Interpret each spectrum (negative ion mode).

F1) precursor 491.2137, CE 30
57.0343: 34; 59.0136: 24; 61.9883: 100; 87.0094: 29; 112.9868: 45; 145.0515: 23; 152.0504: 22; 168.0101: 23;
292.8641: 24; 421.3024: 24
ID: Small ions: 87.0094 C3H3O3-, 59.0136 C2H3O2-, 57.0343 C3H5O-. It comes off at 12.5 min.

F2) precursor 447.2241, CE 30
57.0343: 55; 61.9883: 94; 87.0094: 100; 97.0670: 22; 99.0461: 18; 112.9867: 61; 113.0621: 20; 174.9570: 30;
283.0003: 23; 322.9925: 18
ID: Small ions: 87.0094 C3H3O3-, 57.0343 C3H5O-. The spectrum may be mixed. It comes off at 12.2 min.

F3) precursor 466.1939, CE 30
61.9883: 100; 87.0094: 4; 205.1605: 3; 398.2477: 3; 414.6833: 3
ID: Tentative formulas, best first: C19H32NO12- (71% of fragment height). It comes off at 13.6 min.

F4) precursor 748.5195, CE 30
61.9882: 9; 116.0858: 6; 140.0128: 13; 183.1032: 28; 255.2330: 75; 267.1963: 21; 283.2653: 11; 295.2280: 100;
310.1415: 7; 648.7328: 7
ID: Tentative formulas, best first: C39H74NO12- (65% of fragment height). It comes off at 15.5 min.

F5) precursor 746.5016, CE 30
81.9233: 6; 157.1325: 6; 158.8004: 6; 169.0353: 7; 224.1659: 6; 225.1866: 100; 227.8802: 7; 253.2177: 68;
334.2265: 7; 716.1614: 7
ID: Tentative formulas, best first: C46H68NO7- (54% of fragment height). The first would be C46H69NO7 as [M-H]-. Under C46H68NO7-: assigned ions: 253.2177 C16H29O2-, 225.1866 C14H25O2-, 224.1659 C13H22NO2-, 169.0353 C4H9O7-. It comes off at 14.9 min.

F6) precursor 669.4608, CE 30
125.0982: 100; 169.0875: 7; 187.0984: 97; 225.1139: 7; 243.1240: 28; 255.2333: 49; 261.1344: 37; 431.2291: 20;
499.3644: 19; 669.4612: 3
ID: Tentative composition C37H65O10-. It comes off at 12.3 min.
Assigned peaks: 125.0982 = C8H13O-; 169.0875 = C9H13O3-; 187.0984 = C9H15O4-; 225.1139 = C12H17O4-; 243.1240 = C12H19O5-; 255.2333 = C16H31O2-; 261.1344 = C12H21O6-; 431.2291 = C21H35O9-; 499.3644 = C28H51O7-; 669.4612 = C37H65O10- precursor

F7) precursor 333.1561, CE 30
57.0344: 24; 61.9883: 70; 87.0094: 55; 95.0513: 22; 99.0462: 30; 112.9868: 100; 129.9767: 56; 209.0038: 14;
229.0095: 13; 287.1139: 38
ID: Tentative composition C15H25O8-. The call may need more than this one scan. The spectrum may be mixed. It comes off at 14.7 min.

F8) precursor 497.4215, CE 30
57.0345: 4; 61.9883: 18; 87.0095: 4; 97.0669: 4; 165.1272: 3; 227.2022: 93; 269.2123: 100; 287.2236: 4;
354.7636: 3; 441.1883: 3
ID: Tentative composition C30H57O5-. It comes off at 14.3 min.
Assigned peaks: 57.0345 = C3H5O-; 227.2022 = C14H27O2-; 269.2123 = C16H29O3-

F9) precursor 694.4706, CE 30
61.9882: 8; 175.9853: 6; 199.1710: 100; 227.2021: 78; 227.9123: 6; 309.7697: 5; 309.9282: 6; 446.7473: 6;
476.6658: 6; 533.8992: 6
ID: Tentative formulas, best first: C42H64NO7- (55% of fragment height). It comes off at 14.5 min.

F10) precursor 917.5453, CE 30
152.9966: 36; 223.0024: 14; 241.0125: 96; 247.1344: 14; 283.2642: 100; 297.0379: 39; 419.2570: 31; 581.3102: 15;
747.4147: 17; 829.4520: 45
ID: Likely the lipid PI 38:4;O2 (C47H83O15P, [M-H]-). It comes off at 14.9 min.
Assigned peaks: 152.9966 = C3H6O5P-; 223.0024 = C6H8O7P-; 241.0125 = C6H10O8P-; 247.1344 = C15H19O3-; 283.2642 = C18H35O2-; 297.0379 = C9H14O9P-; 419.2570 = C21H40O6P-; 581.3102 = C27H50O11P-; 829.4520 = C42H70O14P-

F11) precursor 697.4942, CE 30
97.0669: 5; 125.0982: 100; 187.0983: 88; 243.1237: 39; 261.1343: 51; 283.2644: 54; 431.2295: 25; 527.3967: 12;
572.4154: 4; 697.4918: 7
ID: Tentative composition C39H69O10-. It comes off at 14.2 min.
Assigned peaks: 97.0669 = C6H9O-; 125.0982 = C8H13O-; 187.0983 = C9H15O4-; 243.1237 = C12H19O5-; 261.1343 = C12H21O6-; 283.2644 = C18H35O2-; 431.2295 = C21H35O9-; 527.3967 = C30H55O7-; 697.4918 = C39H69O10- precursor

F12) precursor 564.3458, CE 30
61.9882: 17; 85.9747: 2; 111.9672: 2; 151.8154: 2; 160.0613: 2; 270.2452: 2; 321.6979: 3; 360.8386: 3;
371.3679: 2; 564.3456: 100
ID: Tentative formulas, best first: C31H51NO6P- (39% of fragment height). Under C31H51NO6P-: main product ions: 371.3679 C27H47-, 270.2452 C16H32NO2-. It comes off at 12.9 min.

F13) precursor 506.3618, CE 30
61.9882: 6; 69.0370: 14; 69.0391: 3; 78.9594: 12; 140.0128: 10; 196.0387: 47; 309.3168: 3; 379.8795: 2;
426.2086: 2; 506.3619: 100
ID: Tentative formulas, best first: C26H53NO6P- (49% of fragment height). Under C26H53NO6P-: peaks explained: 309.3168 C21H41O-, 196.0387 C5H11NO5P-, 140.0128 C2H7NO4P-, 78.9594 O3P-. It comes off at 14.3 min.

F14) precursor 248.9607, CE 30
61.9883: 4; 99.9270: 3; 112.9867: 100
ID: Reads as inorganic or metal-containing ion. It comes off at 13.5 min.

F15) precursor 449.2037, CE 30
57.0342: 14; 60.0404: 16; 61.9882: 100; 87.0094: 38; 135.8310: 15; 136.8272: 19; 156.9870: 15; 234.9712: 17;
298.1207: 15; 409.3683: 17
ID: Small ions: 87.0094 C3H3O3-, 57.0342 C3H5O-. It comes off at 15.5 min.

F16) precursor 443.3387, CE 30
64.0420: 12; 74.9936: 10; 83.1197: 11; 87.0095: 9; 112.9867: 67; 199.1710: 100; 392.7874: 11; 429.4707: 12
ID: Tentative composition C25H47O6-. It comes off at 14.7 min.

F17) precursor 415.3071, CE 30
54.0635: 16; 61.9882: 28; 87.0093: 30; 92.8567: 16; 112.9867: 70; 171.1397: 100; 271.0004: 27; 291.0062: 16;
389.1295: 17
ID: Tentative composition C23H43O6-. It comes off at 12.5 min.

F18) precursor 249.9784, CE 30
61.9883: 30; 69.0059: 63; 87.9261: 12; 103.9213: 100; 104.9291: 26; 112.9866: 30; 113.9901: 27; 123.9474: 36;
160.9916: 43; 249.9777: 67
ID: Reads as inorganic or metal-containing ion. It comes off at 15.6 min.

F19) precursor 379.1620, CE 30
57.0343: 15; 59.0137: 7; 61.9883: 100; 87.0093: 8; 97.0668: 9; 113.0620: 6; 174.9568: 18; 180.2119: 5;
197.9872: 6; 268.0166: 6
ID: Small ions: 87.0093 C3H3O3-, 59.0137 C2H3O2-, 57.0343 C3H5O-. It comes off at 13.6 min.

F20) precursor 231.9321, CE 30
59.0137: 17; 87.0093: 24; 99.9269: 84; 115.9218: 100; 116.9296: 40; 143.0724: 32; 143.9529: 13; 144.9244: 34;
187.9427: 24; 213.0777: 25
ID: Reads as inorganic or metal-containing ion. It comes off at 15.5 min.

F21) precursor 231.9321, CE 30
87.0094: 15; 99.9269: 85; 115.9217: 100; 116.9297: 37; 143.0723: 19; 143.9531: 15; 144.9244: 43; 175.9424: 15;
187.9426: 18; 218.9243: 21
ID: Reads as inorganic or metal-containing ion. It comes off at 13.0 min.

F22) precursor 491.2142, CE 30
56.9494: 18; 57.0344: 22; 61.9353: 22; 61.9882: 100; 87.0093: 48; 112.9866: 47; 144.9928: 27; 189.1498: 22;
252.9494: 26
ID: Small ions: 87.0093 C3H3O3-, 57.0344 C3H5O-. It comes off at 14.8 min.

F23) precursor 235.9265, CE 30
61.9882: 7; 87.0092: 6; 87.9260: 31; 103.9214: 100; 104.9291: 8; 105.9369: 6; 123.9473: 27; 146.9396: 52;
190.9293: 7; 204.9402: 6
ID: Reads as inorganic or metal-containing ion. It comes off at 14.2 min.

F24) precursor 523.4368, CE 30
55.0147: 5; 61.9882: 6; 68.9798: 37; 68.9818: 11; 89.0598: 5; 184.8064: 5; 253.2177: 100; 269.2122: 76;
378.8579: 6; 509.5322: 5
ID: Tentative composition C32H59O5-. It comes off at 14.3 min.
Assigned peaks: 253.2177 = C16H29O2-; 269.2122 = C16H29O3-

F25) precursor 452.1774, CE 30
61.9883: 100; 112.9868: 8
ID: Tentative formulas, best first: C18H30NO12- (53% of fragment height). It comes off at 13.5 min.

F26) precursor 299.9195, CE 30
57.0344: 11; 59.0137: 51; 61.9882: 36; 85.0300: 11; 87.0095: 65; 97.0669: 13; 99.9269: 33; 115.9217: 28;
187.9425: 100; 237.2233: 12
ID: Small ions: 87.0095 C3H3O3-, 85.0300 C4H5O2-, 59.0137 C2H3O2-, 57.0344 C3H5O-. It comes off at 15.6 min.

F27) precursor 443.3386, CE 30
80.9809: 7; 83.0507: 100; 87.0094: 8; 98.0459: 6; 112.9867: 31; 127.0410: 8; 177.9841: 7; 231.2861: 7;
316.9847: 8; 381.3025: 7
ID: Tentative composition C25H47O6-. It comes off at 15.3 min.
Assigned peaks: 83.0507 = C5H7O-; 87.0094 = C3H3O3-; 127.0410 = C6H7O3-; 381.3025 = C23H41O4-

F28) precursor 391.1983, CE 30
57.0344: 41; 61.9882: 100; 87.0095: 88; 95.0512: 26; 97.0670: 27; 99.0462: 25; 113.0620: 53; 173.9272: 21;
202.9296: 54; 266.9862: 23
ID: Small ions: 87.0095 C3H3O3-, 57.0344 C3H5O-. The spectrum may be mixed. It comes off at 13.6 min.

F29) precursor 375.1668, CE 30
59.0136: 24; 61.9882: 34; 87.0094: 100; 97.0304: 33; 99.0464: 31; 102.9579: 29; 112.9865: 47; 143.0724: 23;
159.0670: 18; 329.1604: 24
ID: Tentative composition C17H27O9-. This scan alone may not settle the call. It comes off at 14.5 min.
Assigned peaks: 59.0136 = C2H3O2-; 87.0094 = C3H3O3-; 97.0304 = C5H5O2-; 143.0724 = C7H11O3-; 159.0670 = C7H11O4-; 329.1604 = C16H25O7-

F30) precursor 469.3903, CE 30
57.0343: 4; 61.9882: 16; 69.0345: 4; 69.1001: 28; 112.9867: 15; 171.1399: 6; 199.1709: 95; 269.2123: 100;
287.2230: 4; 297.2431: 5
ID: Tentative composition C28H53O5-. It comes off at 12.1 min.
Assigned peaks: 69.0345 = C4H5O-; 171.1399 = C10H19O2-; 199.1709 = C12H23O2-; 269.2123 = C16H29O3-; 297.2431 = C18H33O3-

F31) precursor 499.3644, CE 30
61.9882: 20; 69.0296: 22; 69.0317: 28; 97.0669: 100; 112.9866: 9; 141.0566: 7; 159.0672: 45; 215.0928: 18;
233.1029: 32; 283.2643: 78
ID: Tentative composition C28H51O7-. It comes off at 12.4 min.
Assigned peaks: 97.0669 = C6H9O-; 141.0566 = C7H9O3-; 159.0672 = C7H11O4-; 215.0928 = C10H15O5-; 233.1029 = C10H17O6-; 283.2643 = C18H35O2-

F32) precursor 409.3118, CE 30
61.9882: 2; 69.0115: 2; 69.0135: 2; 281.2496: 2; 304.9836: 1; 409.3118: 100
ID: Tentative composition C28H41O2-. It comes off at 13.2 min.

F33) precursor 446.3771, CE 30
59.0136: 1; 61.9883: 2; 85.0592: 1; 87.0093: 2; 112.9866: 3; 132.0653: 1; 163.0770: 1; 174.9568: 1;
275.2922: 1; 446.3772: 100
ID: Small ions: 87.0093 C3H3O3-, 59.0136 C2H3O2-. It comes off at 15.0 min.

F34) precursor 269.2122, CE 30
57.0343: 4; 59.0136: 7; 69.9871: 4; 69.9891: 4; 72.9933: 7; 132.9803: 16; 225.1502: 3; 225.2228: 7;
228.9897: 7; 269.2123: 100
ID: Tentative composition C16H29O3-. It comes off at 14.9 min.

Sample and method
Species: Homo sapiens
Instrument: Thermo Q Exactive Orbitrap
Sample: strain: MiaPaCa-2; material: pancreatic cancer cells; extract: methanol/MTBE/water lipid extraction (upper MTBE phase); chromatography: Reversed phase; Cadenza CD-C18 HPLC column (3.0 μm) 2.0 mm i.d. x 150 mm length (Imtakt, CD025)
Dataset: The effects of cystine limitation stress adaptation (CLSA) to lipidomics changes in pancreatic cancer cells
